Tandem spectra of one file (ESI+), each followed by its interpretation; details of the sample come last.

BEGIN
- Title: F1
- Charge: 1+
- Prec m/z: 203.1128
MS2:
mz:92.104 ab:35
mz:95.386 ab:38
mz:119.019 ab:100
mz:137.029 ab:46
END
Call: Reads as magnesium adduct ion (MgC8H19O4+). The spectrum may be mixed. It comes off at 4.9 min. Energy setting: 30.

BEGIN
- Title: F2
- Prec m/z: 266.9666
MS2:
mz:82.071 ab:11
mz:92.103 ab:13
mz:98.985 ab:55 "H4O4P+"
mz:140.995 ab:100 "C2H6O5P+"
mz:168.989 ab:79
mz:214.247 ab:15
END
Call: Ion formula probably C3H9O10P2+. Another ion of the same compound would help confirm this. It comes off at 4.9 min. Energy setting: 30.

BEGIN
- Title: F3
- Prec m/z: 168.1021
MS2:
mz:56.086 ab:9
mz:78.947 ab:11
mz:84.894 ab:11
mz:100.031 ab:10
mz:109.065 ab:94 "C7H9O+ (C2H5NO lost)"
mz:126.091 ab:62 "C7H12NO+ (C2H2O lost)"
mz:151.075 ab:33 "C9H11O2+ (NH3 lost)"
mz:168.101 ab:100 "precursor"
END
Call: C9H14NO2+; most likely C9H13NO2 as [M+H]+. No structure assigned. It comes off at 5.0 min. Energy setting: 30.
Chance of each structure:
- Azaspirodecanedione, O=C1CC2(CCCC2)CC(=O)N1 as [M+H]+ 33%
- p-Tolyl acetate, CC(=O)Oc1ccc(C)cc1 as [M+NH4]+ 12%
- o-Tolyl acetate, CC(=O)Oc1ccccc1C as [M+NH4]+ 4%
- something else 51%

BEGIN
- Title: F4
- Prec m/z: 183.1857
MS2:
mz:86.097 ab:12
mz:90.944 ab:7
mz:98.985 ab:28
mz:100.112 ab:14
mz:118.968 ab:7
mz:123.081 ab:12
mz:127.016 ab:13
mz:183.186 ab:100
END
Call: Ion formula probably C11H23N2+. This spectrum alone may not be enough to confirm it. The spectrum may be mixed. It comes off at 5.0 min. Energy setting: 30.

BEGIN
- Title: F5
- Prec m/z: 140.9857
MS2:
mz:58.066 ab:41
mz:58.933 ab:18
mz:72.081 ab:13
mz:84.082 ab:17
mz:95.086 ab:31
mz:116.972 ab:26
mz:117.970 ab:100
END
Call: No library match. Formula: undetermined. The spectrum may be mixed. It comes off at 5.0 min. Energy setting: 30.

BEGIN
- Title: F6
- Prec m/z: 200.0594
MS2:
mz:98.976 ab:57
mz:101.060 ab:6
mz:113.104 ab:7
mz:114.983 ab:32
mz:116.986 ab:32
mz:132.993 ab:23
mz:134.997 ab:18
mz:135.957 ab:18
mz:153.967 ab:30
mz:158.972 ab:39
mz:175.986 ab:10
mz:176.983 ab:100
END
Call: Reads as calcium adduct ion (CaC8H13N2Na+). The spectrum may be mixed. It comes off at 5.0 min. Energy setting: 30.

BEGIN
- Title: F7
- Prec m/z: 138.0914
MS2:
mz:87.009 ab:3
mz:96.082 ab:3 "C6H10N+ (C2H2O lost)"
mz:138.091 ab:100 "precursor"
END
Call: Ion formula probably C8H12NO+. A better scan would help confirm this. It comes off at 5.0 min. Energy setting: 30.
Chance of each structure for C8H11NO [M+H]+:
- 2-prop-2-enyl-2,3-dihydro-1H-pyridin-6-one, C=CCC1CC=CC(=O)N1 10%
- 4-Dimethylaminophenol, CN(C)c1ccc(O)cc1 3%
- something else 87%

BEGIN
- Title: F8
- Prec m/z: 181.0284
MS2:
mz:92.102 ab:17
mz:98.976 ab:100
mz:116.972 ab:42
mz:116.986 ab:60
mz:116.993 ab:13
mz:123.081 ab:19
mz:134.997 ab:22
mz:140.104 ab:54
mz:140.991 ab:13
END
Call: Reads as calcium adduct ion (CaC6H9N2O2+). The spectrum may be mixed. It comes off at 5.0 min. Energy setting: 30.

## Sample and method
Organism: Homo sapiens
Mass spectrometer: Thermo Q Exactive Orbitrap
This injection: method: lipidomics, positive mode; material: cultured CD34+-derived reticulocytes; extract: MeOH:MeCN:H2O (5:3:2)
Dataset: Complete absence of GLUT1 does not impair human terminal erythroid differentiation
